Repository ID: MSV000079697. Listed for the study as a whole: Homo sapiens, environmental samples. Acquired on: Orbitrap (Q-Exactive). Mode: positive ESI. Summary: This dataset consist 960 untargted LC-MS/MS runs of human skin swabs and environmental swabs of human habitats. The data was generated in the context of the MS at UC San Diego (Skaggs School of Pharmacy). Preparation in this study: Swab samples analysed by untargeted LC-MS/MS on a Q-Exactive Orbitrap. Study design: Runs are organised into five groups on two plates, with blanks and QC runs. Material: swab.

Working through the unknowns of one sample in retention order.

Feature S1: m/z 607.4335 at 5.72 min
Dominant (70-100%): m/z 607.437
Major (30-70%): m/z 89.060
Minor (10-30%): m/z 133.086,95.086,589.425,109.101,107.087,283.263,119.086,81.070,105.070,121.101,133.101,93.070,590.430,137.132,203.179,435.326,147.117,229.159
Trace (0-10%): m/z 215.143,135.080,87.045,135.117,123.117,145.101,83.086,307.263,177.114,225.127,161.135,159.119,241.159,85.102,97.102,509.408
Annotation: Precursor loses H2O to 589.425. Small ions: 147.117 C11H15+, 145.101 C11H13+, 137.132 C10H17+, 135.117 C10H15+, 133.101 C10H13+, 133.086 C6H13O3+, 123.117 C9H15+, 121.101 C9H13+, 119.086 C9H11+, 109.101 C8H13+, 105.070 C8H9+, 97.102 C7H13+, 95.086 C7H11+, 93.070 C7H9+, 89.060 C4H9O2+, 87.045 C4H7O2+, 85.102 C6H13+, 83.086 C6H11+, 81.070 C6H9+.

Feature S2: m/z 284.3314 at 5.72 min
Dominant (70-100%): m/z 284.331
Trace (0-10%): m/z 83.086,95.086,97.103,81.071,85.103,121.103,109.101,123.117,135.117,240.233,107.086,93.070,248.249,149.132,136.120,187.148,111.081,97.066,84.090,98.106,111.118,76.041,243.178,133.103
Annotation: The ion is C19H42N+. A better scan would help confirm this.

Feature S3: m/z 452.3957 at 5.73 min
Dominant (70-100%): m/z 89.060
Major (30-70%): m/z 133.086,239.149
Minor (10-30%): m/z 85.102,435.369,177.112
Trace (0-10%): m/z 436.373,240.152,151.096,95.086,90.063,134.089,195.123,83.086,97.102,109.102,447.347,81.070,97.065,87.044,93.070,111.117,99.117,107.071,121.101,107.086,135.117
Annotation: Likely CCCCCCCCCCCCCCOCCOCCOCCOCCOCCO or a close isomer (C24H50O6, [M+NH4]+). Likely class: Organooxygen compounds. Confidence 0.72.
Chance of each structure for C24H50O6 [M+NH4]+: CCCCCCCCCCCCCCOCCOCCOCCOCCOCCO, p=0.72; something else, p=0.28
Assigned peaks: 435.369: C24H51O6+ (NH3 lost); 239.149: C10H23O6+; 195.123: C8H19O5+; 151.096: C6H15O4+; 97.102: C7H13+; 95.086: C7H11+; 85.102: C6H13+; 83.086: C6H11+

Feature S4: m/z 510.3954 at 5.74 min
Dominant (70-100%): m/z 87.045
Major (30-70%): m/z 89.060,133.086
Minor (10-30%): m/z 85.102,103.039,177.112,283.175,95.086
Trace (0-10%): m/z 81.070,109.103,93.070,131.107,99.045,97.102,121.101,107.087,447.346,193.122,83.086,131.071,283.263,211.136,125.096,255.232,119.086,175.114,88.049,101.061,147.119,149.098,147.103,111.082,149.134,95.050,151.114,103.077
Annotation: Small ions: 133.086 C6H13O3+, 131.107 C7H15O2+, 131.071 C6H11O3+, 125.096 C8H13O+, 121.101 C9H13+, 119.086 C9H11+, 103.039 C4H7O3+, 99.045 C5H7O2+, 97.102 C7H13+, 95.086 C7H11+, 93.070 C7H9+, 89.060 C4H9O2+, 87.045 C4H7O2+, 85.102 C6H13+, 83.086 C6H11+, 81.070 C6H9+.

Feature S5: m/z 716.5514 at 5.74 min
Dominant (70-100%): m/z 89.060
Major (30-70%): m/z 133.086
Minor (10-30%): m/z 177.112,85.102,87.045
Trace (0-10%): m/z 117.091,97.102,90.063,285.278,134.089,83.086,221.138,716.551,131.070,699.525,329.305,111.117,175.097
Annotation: Tentatively CCCCCCCCCCCCCCOCCOCCOCCOCCOCCOCCOCCOCCOCCOCCOCCO or a related isomer (C36H74O12, [M+NH4]+). Likely class: Organooxygen compounds. Confidence 0.69.
Chance of each structure for C36H74O12 [M+NH4]+: CCCCCCCCCCCCCCOCCOCCOCCOCCOCCOCCOCCOCCOCCOCCOCCO, p=0.69; something else, p=0.31
Assigned peaks: 716.551: C36H78NO12+ (precursor); 285.278: C18H37O2+; 177.112: C8H17O4+; 133.086: C6H13O3+; 117.091: C6H13O2+; 97.102: C7H13+; 89.060: C4H9O2+; 87.045: C4H7O2+; 85.102: C6H13+

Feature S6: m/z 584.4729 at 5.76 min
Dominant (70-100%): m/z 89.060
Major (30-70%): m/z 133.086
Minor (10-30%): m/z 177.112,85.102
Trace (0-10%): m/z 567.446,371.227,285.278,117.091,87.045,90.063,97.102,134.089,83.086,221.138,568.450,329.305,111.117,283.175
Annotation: Tentatively CCCCCCCCCCCCCCOCCOCCOCCOCCOCCOCCOCCOCCO or a related isomer (C30H62O9, [M+NH4]+). Confidence 0.65.
Chance of each structure for C30H62O9 [M+NH4]+: CCCCCCCCCCCCCCOCCOCCOCCOCCOCCOCCOCCOCCO, p=0.65; something else, p=0.35
Assigned peaks: 567.446: C30H63O9+ (NH3 lost); 371.227: C16H35O9+; 285.278: C18H37O2+; 177.112: C8H17O4+; 133.086: C6H13O3+; 117.091: C6H13O2+; 97.102: C7H13+; 89.060: C4H9O2+; 87.045: C4H7O2+; 85.102: C6H13+

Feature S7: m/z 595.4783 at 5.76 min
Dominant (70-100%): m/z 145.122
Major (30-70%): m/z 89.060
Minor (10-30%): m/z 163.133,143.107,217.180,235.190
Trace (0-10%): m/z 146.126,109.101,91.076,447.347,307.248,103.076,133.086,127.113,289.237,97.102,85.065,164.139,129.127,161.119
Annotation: Likely formula C32H66O9 ([M+H]+, ion C32H67O9+). Likely class: Organooxygen compounds. Confidence 0.77.
Assigned peaks: 307.248: C16H35O5+; 289.237: C16H33O4+; 235.190: C12H27O4+; 217.180: C12H25O3+; 163.133: C8H19O3+; 145.122: C8H17O2+; 143.107: C8H15O2+; 109.101: C8H13+; 103.076: C5H11O2+; 97.102: C7H13+; 91.076: C4H11O2+

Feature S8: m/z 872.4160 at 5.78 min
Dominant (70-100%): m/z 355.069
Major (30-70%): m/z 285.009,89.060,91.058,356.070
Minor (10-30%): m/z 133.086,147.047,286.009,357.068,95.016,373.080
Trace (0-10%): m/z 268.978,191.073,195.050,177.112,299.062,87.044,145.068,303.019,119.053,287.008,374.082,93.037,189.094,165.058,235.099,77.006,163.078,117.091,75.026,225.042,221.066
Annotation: Likely siloxane background ion. A better scan would help confirm this. Confidence 0.93.

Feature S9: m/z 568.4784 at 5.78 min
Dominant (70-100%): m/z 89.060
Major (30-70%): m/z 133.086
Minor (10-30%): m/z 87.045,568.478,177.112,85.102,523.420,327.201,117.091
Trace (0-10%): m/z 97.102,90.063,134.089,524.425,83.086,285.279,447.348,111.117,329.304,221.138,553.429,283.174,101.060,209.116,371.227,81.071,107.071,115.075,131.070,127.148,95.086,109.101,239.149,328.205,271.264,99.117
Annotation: Tentatively CCCCCCCCCCCCCCCCOCCOCCOCCOCCOCCOCCOCCO or a related isomer (C30H62O8, [M+NH4]+). Likely class: Organooxygen compounds. Confidence 0.67.
Chance of each structure for C30H62O8 [M+NH4]+: CCCCCCCCCCCCCCCCOCCOCCOCCOCCOCCOCCOCCO, p=0.67; something else, p=0.33
Assigned peaks: 568.478: C30H66NO8+ (precursor); 523.420: C28H59O8+ (C2H7N lost); 327.201: C14H31O8+; 285.279: C18H37O2+; 117.091: C6H13O2+; 111.117: C8H15+; 97.102: C7H13+; 87.045: C4H7O2+; 85.102: C6H13+; 83.086: C6H11+

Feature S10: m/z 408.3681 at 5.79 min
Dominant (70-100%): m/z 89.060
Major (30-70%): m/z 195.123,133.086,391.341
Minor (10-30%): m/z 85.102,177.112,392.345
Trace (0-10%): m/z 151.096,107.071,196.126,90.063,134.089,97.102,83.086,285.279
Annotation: Tentatively 2-[2-[2-(2-tetradecoxyethoxy)ethoxy]ethoxy]ethanol, CCCCCCCCCCCCCCOCCOCCOCCOCCO or a related isomer (C22H46O5, [M+NH4]+). Likely class: Organooxygen compounds. Confidence 0.69.
Chance of each structure for C22H46O5 [M+NH4]+: 2-[2-[2-(2-tetradecoxyethoxy)ethoxy]ethoxy]ethanol, CCCCCCCCCCCCCCOCCOCCOCCOCCO, p=0.69; something else, p=0.31
Assigned peaks: 391.341: C22H47O5+ (NH3 lost); 195.123: C8H19O5+; 151.096: C6H15O4+; 107.071: C4H11O3+; 85.102: C6H13+

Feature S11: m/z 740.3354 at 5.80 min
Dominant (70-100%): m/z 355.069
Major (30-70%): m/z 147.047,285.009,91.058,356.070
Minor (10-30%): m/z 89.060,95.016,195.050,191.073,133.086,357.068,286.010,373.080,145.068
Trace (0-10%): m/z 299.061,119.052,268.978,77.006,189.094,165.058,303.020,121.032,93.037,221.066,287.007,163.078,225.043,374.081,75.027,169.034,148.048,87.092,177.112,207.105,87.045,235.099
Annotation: Small ions: 133.086 C6H13O3+, 89.060 C4H9O2+.

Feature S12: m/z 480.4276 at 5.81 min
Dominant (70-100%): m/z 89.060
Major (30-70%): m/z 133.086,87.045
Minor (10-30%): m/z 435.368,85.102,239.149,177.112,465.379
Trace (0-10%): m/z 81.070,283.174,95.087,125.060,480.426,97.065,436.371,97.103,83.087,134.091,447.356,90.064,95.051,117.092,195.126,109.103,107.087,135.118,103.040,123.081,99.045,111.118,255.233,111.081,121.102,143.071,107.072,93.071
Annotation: Ion formula probably C26H58NO6+. A better scan would help confirm this. Confidence 0.61.
Chance of each structure for C26H54O6 [M+NH4]+: 2-[2-[2-[2-(2-hexadecoxyethoxy)ethoxy]ethoxy]ethoxy]ethanol, CCCCCCCCCCCCCCCCOCCOCCOCCOCCOCCO, p=0.26; something else, p=0.74
Assigned peaks: 480.426: C26H58NO6+ (precursor); 435.368: C24H51O6+ (C2H7N lost); 239.149: C10H23O6+; 125.060: C7H9O2+; 97.065: C6H9O+; 87.045: C4H7O2+; 85.102: C6H13+; 81.070: C6H9+

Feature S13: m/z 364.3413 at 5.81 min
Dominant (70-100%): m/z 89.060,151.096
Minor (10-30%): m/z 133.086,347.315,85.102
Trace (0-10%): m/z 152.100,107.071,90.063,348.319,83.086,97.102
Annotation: Tentatively 2-[2-(2-tetradecoxyethoxy)ethoxy]ethanol, CCCCCCCCCCCCCCOCCOCCOCCO or a related isomer (C20H42O4, [M+NH4]+). Likely class: Organooxygen compounds. Confidence 0.61.
Chance of each structure for C20H42O4 [M+NH4]+: 2-[2-(2-tetradecoxyethoxy)ethoxy]ethanol, CCCCCCCCCCCCCCOCCOCCOCCO, p=0.61; something else, p=0.39
Assigned peaks: 347.315: C20H43O4+ (NH3 lost); 151.096: C6H15O4+; 107.071: C4H11O3+; 85.102: C6H13+

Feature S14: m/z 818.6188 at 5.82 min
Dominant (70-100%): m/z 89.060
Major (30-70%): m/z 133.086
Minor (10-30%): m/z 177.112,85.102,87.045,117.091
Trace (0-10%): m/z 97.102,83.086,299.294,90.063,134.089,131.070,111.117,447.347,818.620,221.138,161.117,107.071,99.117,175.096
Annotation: Tentatively CCCCCCCCCCCCCCCOCCOCCOCCOCCOCCOCCOCCOCCOCCOCCOCCOCCOCCO or a related isomer (C41H84O14, [M+NH4]+). Confidence 0.50.
Chance of each structure for C41H84O14 [M+NH4]+: CCCCCCCCCCCCCCCOCCOCCOCCOCCOCCOCCOCCOCCOCCOCCOCCOCCOCCO, p=0.50; something else, p=0.50
Assigned peaks: 818.620: C41H88NO14+ (precursor); 299.294: C19H39O2+; 177.112: C8H17O4+; 133.086: C6H13O3+; 117.091: C6H13O2+; 97.102: C7H13+; 89.060: C4H9O2+; 87.045: C4H7O2+; 85.102: C6H13+; 83.086: C6H11+

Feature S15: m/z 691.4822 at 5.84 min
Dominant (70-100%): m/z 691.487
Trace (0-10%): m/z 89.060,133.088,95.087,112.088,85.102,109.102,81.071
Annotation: Ion formula probably C36H68NO11+. The selected precursor is its M+1 isotope peak. Confidence 0.55.

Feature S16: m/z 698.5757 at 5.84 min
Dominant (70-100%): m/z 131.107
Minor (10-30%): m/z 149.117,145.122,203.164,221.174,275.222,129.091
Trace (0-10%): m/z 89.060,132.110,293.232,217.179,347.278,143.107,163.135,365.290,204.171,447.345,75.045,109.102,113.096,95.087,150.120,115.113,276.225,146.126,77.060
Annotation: Small ions: 149.117 C7H17O3+, 131.107 C7H15O2+, 89.060 C4H9O2+.
